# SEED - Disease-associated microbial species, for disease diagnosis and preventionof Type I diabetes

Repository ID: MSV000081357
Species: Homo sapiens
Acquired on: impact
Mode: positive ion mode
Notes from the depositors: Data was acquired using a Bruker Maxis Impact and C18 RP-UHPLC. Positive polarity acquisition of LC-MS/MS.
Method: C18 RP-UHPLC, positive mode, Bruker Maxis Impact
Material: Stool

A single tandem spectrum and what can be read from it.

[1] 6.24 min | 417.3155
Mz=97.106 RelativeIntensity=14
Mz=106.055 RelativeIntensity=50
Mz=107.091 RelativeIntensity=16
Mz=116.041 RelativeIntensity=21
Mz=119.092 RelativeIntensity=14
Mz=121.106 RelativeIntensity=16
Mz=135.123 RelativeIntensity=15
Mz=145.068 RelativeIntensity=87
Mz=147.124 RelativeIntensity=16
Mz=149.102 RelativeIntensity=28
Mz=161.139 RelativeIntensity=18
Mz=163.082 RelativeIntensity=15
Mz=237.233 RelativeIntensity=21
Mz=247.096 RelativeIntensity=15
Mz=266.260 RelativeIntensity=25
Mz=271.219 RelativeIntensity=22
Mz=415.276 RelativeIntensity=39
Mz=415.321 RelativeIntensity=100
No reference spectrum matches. No confident formula. Fragments with one fitting formula: 147.124 C5H15N4O+.
